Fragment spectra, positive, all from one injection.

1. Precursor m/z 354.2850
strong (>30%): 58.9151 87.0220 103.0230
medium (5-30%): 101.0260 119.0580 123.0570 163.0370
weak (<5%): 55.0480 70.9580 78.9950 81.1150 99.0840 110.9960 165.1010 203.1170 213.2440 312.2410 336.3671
The ion is C17H40NO6+. This scan alone may not settle the call. Some main peaks are unassigned, so the spectrum may be mixed. RT 12.3 min.

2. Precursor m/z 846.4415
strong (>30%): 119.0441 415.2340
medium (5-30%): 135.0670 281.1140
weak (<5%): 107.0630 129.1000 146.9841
Ion formula probably C48H64NO12+. Another ion of the same compound would help confirm this. Some main peaks are unassigned, so the spectrum may be mixed. RT 12.3 min.

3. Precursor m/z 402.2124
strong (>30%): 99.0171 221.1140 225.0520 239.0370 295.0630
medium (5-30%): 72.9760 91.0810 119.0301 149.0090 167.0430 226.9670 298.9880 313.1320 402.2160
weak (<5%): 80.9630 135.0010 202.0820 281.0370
Likely siloxane background ion. This scan alone may not settle the call. RT 12.3 min.

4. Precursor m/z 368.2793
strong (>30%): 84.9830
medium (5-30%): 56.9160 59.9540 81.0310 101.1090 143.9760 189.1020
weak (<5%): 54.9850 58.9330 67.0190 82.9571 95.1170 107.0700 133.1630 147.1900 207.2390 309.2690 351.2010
The ion is C21H38NO4+. This scan alone may not settle the call. Some main peaks are unassigned, so the spectrum may be mixed. RT 12.3 min.

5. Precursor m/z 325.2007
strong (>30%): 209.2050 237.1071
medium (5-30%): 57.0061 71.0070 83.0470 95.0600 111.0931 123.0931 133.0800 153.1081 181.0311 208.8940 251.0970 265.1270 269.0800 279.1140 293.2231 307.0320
Ion formula probably C18H29O5+. This scan alone may not settle the call. Some main peaks are unassigned, so the spectrum may be mixed. RT 12.3 min.

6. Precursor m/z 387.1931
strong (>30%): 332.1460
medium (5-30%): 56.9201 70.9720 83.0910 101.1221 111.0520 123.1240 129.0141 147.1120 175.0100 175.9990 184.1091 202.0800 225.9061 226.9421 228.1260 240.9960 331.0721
Ion formula probably C21H27N2O5+. This scan alone may not settle the call. RT 12.3 min.

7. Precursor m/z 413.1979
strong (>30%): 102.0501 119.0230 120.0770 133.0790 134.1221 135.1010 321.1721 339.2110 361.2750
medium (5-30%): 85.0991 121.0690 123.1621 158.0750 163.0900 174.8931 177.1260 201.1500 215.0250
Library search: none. No confident formula. RT 12.3 min.

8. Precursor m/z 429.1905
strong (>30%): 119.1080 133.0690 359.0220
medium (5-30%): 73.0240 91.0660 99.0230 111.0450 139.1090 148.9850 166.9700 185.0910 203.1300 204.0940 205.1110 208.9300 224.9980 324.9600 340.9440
Ion formula probably C24H29O7+. Some main peaks are unassigned, so the spectrum may be mixed. RT 12.3 min.

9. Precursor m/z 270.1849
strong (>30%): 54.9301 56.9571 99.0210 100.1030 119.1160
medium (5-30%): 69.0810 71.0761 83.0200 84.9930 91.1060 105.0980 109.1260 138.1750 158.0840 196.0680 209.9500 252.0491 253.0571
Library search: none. No confident formula. RT 12.3 min.

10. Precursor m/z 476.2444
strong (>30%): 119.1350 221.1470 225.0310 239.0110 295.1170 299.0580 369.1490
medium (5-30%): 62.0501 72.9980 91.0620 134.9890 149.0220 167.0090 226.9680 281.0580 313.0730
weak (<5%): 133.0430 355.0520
Likely siloxane background ion. This scan alone may not settle the call. RT 12.3 min.

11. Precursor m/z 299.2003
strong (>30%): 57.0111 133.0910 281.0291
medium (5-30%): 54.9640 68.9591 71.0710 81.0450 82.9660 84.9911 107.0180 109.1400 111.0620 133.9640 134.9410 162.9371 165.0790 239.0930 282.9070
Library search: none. No confident formula. RT 12.3 min.

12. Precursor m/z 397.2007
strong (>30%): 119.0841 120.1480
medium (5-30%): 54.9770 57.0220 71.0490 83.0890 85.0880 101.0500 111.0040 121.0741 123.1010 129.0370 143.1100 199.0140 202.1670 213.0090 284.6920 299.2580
The ion is C24H29O5+. This scan alone may not settle the call. Some main peaks are unassigned, so the spectrum may be mixed. RT 12.3 min.

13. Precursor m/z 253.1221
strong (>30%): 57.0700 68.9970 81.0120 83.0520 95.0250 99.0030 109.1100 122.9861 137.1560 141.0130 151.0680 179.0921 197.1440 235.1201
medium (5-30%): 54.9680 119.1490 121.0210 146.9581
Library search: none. No confident formula. RT 12.3 min.

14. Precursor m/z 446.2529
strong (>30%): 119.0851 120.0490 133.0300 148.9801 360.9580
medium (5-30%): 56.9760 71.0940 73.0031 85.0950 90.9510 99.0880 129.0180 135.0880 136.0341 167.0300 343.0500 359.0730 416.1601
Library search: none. No confident formula. RT 12.4 min.

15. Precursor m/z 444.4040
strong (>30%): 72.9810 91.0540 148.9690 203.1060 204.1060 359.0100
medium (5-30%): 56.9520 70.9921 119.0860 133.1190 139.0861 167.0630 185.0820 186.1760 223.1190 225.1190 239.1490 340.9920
Ion formula probably C26H54NO4+. This scan alone may not settle the call. Some main peaks are unassigned, so the spectrum may be mixed. RT 12.4 min.

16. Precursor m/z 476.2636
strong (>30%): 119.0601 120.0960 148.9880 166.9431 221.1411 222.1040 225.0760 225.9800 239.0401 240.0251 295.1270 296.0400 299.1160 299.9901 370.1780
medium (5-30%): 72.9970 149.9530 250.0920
Likely siloxane background ion. This scan alone may not settle the call. RT 12.4 min.

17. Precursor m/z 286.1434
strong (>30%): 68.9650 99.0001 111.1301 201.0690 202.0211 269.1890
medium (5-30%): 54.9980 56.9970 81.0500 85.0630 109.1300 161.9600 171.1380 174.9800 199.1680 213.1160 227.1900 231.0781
The ion is C17H20NO3+. This scan alone may not settle the call. Some main peaks are unassigned, so the spectrum may be mixed. RT 12.4 min.

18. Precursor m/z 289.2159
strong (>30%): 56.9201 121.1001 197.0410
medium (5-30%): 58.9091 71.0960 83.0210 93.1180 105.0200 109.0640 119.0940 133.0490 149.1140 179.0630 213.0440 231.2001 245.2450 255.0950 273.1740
C19H29O2+; most likely C19H28O2 as [M+H]+. No structure assigned. Some main peaks are unassigned, so the spectrum may be mixed. RT 12.4 min.

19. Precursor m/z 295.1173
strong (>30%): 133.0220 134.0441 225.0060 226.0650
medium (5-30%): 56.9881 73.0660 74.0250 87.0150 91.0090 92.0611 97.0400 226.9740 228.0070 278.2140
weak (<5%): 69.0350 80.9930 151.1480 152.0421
Likely siloxane background ion. This scan alone may not settle the call. RT 12.4 min.

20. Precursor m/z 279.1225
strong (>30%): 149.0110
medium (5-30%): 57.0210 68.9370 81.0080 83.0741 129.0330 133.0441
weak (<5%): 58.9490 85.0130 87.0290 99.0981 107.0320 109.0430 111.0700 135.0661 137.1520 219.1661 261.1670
The ion is C15H19O5+. This scan alone may not settle the call. Some main peaks are unassigned, so the spectrum may be mixed. RT 12.4 min.

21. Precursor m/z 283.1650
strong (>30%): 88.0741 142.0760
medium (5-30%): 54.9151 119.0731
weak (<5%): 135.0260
Ion formula probably C14H23N2O4+. This scan alone may not settle the call. Some main peaks are unassigned, so the spectrum may be mixed. RT 12.4 min.

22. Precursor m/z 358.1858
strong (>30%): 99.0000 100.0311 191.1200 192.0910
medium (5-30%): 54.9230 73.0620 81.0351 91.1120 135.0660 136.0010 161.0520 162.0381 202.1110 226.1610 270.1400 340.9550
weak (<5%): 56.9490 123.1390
The ion is C17H28NO7+. This scan alone may not settle the call. Some main peaks are unassigned, so the spectrum may be mixed. RT 12.4 min.

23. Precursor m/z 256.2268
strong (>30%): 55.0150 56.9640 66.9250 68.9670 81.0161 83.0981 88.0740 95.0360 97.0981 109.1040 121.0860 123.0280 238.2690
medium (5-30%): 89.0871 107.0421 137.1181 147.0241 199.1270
Ion formula probably C15H30NO2+. RT 12.4 min.

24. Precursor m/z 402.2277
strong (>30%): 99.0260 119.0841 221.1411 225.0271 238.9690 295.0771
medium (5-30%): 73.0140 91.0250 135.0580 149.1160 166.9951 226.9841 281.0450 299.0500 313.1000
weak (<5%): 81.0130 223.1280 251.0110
Likely siloxane background ion. This scan alone may not settle the call. RT 12.4 min.

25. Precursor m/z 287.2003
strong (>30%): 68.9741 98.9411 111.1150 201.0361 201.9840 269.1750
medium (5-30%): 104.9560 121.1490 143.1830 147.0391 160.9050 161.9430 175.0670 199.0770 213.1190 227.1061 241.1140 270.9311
Ion formula probably C19H27O2+. The call may need more than this one scan. Some main peaks are unassigned, so the spectrum may be mixed. RT 12.4 min.

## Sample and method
Sample origin: Homo sapiens
Mass spectrometer: Orbitrap Eclipse
Preparation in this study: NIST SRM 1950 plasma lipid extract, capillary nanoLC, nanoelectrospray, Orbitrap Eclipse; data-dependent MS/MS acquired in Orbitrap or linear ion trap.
Method: MS/MS in quadrupole linear ion trap
Material: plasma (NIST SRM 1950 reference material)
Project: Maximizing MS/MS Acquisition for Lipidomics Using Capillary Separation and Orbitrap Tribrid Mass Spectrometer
Keywords: lipidomics, nanoLC, tribrid instrument
MassIVE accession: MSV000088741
